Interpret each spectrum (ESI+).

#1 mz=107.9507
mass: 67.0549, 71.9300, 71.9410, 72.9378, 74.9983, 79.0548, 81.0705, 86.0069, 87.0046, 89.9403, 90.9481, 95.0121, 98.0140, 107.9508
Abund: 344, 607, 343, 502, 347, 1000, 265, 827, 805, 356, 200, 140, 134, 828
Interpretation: Precursor loses H2O to 89.9403, 2 H2O to 71.9300. No confident formula. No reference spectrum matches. Eluted at 0.2 min.

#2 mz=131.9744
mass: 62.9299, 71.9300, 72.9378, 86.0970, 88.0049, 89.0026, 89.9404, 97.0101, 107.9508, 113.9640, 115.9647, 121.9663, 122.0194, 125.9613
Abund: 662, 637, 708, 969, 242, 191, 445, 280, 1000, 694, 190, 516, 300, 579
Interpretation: Probably not a sample metabolite as such: iron adduct ion, FeC2H6NO2+. Eluted at 3.3 min.

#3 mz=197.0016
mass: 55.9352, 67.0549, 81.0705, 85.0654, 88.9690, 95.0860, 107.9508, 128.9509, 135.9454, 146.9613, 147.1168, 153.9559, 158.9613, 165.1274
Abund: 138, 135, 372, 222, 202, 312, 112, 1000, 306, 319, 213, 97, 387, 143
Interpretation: Reads as inorganic or metal-containing ion. Eluted at 3.4 min.

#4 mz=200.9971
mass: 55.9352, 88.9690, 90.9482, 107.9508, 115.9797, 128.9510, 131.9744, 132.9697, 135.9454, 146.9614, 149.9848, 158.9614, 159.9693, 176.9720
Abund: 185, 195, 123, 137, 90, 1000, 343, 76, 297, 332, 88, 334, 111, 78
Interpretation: Reads as inorganic or metal-containing ion. Eluted at 3.6 min.

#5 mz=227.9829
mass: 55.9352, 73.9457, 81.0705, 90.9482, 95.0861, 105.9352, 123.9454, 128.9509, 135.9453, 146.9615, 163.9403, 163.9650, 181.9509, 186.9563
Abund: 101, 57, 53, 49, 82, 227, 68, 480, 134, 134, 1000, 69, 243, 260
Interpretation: Reads as inorganic or metal-containing ion. Eluted at 3.9 min.

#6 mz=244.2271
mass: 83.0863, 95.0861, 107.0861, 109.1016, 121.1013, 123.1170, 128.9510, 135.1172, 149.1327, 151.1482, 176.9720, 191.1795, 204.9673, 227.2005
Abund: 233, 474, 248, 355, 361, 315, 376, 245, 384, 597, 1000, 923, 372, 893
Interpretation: Precursor loses NH3 to 227.2005. C14H30NO2+; most likely C14H26O2 as [M+NH4]+. No structure assigned. Eluted at 4.9 min.

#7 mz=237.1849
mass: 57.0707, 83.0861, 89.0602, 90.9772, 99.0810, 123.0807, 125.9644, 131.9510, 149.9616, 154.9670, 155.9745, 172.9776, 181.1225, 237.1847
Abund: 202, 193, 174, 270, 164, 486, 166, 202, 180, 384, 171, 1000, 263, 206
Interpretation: Precursor loses C4H8 to 181.1225. Ion formula C15H25O2+; adduct and structure open. Some main peaks are unassigned, so the spectrum may be mixed. Eluted at 5.3 min.

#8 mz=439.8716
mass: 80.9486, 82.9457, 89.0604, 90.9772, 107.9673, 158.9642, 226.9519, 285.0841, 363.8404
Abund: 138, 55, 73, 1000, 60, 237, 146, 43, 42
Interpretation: Reads as inorganic or metal-containing ion. Eluted at 6.5 min.

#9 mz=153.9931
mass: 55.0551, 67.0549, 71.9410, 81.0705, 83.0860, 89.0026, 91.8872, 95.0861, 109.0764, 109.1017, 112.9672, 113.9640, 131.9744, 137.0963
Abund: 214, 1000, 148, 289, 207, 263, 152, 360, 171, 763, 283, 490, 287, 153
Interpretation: No confident formula. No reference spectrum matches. Eluted at 6.8 min.

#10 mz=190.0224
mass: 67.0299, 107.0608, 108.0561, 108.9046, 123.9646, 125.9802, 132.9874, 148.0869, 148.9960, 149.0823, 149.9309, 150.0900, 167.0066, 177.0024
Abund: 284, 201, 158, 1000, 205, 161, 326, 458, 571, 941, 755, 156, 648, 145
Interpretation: No confident formula. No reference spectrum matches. Eluted at 7.3 min.

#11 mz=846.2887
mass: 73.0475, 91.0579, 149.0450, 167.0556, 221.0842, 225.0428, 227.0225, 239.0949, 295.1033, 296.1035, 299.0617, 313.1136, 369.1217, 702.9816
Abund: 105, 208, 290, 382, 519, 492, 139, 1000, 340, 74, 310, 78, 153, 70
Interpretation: Reads as siloxane background ion. Eluted at 7.4 min.

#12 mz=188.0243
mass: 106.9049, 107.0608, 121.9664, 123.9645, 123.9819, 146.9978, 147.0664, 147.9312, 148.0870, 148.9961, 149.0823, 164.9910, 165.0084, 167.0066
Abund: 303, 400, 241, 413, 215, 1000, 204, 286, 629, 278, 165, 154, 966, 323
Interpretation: Probably not a sample metabolite as such: iron adduct ion, FeC5H12N2O2+. Eluted at 7.4 min.

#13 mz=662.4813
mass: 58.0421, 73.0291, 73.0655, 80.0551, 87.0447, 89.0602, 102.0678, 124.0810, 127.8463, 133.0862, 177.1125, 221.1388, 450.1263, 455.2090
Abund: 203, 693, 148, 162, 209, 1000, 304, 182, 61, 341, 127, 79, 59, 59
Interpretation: Tentative formulas, best first: C33H69NNaO10+, score 0.20. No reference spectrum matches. Eluted at 8.4 min.

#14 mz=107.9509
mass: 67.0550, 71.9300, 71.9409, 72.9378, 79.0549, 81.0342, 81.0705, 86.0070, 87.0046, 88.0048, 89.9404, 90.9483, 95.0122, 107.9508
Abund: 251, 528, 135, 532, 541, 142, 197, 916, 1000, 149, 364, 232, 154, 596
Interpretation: Precursor loses H2O to 89.9404, 2 H2O to 71.9300. No confident formula. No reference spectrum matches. Eluted at 9.8 min.

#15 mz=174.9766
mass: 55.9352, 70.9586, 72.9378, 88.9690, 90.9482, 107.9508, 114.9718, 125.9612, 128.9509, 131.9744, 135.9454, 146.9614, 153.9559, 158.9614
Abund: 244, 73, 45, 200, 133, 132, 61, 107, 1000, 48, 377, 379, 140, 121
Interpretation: Reads as inorganic or metal-containing ion. Eluted at 9.9 min.

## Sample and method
Mass spectrometer: Q Exactive
Study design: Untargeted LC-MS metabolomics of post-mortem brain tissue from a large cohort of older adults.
Run type: blank
Title: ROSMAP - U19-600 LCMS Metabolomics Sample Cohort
Tags: brain
